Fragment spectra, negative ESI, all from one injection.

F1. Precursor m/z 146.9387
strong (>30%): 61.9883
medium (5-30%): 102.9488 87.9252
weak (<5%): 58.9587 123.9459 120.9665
Reads as inorganic or metal-containing ion. A better scan would help confirm this. The spectrum may be mixed. Retention 555 s. CE 30.

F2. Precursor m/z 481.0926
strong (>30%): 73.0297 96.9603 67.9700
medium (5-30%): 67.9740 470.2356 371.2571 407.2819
Reads as inorganic or metal-containing ion. Retention 686 s. CE 30.

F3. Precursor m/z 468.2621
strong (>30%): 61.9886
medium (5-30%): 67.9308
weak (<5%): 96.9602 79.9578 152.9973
Ranked ion formulas (unconfirmed): C24H38NO8- 0.15. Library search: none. Retention 707 s. CE 30.

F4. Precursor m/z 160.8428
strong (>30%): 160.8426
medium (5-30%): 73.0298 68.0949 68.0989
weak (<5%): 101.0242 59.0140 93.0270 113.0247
No formula scored well. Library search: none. Retention 699 s. CE 30.

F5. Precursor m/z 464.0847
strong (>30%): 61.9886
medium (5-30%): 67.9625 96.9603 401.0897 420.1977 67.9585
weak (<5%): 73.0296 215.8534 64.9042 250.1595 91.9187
Ranked ion formulas (unconfirmed): C21H22NO7S2- 0.08. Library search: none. Retention 681 s. CE 30.

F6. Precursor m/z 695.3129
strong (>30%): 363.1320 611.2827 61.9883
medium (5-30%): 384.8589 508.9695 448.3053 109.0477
Ranked ion formulas (unconfirmed): C36H47N4O8S- 0.12. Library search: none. Retention 570 s. CE 30.

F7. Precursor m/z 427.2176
strong (>30%): 427.2172 [C22H35O6S- (precursor)]
medium (5-30%): 96.9604 [HO4S-]
weak (<5%): 67.9857 285.1171 [C14H21O4S-] 301.2551
C22H35O6S-; most likely C22H36O6S as [M-H]-. No structure assigned. A better scan would help confirm this. Retention 699 s. CE 30.

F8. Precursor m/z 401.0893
strong (>30%): 121.0298 [C7H5O2-] 401.0888 [C20H17O9- (precursor)] 313.0728 [C17H13O6-]
medium (5-30%): 225.0567 [C14H9O3-] 357.0635 181.0661 [C13H9O-]
weak (<5%): 122.0333 314.0748 209.0465
Ion formula probably C20H17O9-. Retention 675 s. CE 30.
Possible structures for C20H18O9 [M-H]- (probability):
O=C(O)c1ccc(C(=O)OCCOC(=O)c2ccc(C(=O)OCCO)cc2)cc1: 0.34
O=C(O)c1ccc(C(=O)OCCOCCOC(=O)c2ccc(C(=O)O)cc2)cc1: 0.08
something else: 0.58

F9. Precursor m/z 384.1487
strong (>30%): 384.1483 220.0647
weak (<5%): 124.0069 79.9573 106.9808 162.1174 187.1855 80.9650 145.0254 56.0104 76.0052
Ranked ion formulas (unconfirmed): C18H26NO6S- 0.40; C20H23N3O3P- 0.37. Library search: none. Retention 511 s. CE 30.

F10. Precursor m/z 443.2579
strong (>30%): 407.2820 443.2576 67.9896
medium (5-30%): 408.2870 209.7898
Ion formula probably C24H40ClO5-. Retention 666 s. CE 30.

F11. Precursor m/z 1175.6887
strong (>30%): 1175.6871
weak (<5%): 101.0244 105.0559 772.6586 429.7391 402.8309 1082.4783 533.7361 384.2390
No formula scored well. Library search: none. Retention 552 s. CE 30.

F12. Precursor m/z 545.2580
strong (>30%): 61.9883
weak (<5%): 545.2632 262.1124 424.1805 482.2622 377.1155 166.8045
Ranked ion formulas (unconfirmed): C32H38N2O4P- 0.11. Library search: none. Retention 507 s. CE 30.

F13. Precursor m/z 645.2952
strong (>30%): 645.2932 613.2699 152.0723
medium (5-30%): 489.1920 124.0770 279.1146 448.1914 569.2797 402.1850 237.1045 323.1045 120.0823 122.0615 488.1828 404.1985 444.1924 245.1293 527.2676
No formula scored well. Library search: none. Retention 674 s. CE 30.

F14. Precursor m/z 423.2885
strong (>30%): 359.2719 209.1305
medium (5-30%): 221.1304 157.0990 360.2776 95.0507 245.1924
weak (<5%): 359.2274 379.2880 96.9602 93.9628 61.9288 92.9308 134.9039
Neutral losses: CH2O2 + H2O to 359.2719. No formula scored well. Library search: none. Retention 692 s. CE 30.

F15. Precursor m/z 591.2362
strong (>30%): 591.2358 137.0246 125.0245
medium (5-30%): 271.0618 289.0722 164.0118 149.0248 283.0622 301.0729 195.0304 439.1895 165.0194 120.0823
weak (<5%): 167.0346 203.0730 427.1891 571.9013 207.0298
No formula scored well. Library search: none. Retention 655 s. CE 30.

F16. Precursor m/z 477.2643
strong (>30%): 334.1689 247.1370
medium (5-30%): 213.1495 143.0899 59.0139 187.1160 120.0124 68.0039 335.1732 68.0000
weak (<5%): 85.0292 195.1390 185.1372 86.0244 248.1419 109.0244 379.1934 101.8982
Ion formula probably C21H38N3O9-. What was isolated is the M+1 isotope of that ion. Retention 496 s. CE 30.

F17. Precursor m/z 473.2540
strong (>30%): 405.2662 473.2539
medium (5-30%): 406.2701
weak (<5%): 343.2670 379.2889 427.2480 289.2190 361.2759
Composition C25H38NaO7-; not identified further. This ion alone may not settle the call. Retention 707 s. CE 30.

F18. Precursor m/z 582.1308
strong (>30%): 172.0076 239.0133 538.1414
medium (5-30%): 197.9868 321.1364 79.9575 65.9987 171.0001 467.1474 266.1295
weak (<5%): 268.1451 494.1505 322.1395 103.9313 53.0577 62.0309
Neutral losses: CO2 to 538.1414. Ranked ion formulas (unconfirmed): C32H22F2N3O4S- 0.47. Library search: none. Retention 615 s. CE 30.

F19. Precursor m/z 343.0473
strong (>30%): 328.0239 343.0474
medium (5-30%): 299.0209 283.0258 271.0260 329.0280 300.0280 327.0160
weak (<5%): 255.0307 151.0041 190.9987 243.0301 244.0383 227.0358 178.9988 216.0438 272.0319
Composition C17H11O8-; not identified further. Retention 697 s. CE 30.

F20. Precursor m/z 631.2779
strong (>30%): 631.2783 [C34H39N4O8- (precursor)] 287.1400 [C16H19N2O3-] 255.1500 [C16H19N2O-]
medium (5-30%): 587.2878 [C33H39N4O6-] 120.0817 [C8H10N-] 243.1498 [C15H19N2O-] 124.0769 [C7H10NO-] 543.2961 [C32H39N4O4-] 215.1191 [C13H15N2O-] 241.1359 374.2249 376.2379 [C21H32N2O4-•] 360.2095 253.1356 [C16H17N2O-] 418.2139 [C25H28N3O3-] 588.2911
weak (<5%): 375.2323 [C26H31O2-] 331.1310 [C17H19N2O5-]
Ion formula probably C34H39N4O8-. Retention 550 s. CE 30.

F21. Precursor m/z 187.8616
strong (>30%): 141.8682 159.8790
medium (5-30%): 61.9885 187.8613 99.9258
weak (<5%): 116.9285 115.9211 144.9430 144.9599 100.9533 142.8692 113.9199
Reads as inorganic or metal-containing ion. Retention 650 s. CE 30.

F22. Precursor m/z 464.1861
strong (>30%): 162.0230 [C5H8NO3S-]
medium (5-30%): 84.0454 [C4H6NO-] 67.9945 464.1855 [C22H30N3O6S- (precursor)]
weak (<5%): 163.0266 96.9601 124.0765 379.2744 197.8075 128.0357
Ion formula probably C22H30N3O6S-. Retention 544 s. CE 30.

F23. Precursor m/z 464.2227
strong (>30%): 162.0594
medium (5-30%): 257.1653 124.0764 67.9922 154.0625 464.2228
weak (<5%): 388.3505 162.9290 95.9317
No formula scored well. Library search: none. Retention 515 s. CE 30.

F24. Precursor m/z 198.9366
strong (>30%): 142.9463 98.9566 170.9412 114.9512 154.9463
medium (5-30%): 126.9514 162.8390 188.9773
Reads as inorganic or metal-containing ion. Retention 512 s. CE 30.

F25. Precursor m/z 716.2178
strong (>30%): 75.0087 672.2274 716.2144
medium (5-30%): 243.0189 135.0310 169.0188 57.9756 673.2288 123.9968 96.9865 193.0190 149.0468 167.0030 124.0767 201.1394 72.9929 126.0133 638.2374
Neutral losses: CO2 to 672.2274. No formula scored well. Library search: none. Retention 505 s. CE 30.

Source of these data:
Mass spectrometer: Thermo Scientific Q Exactive Plus
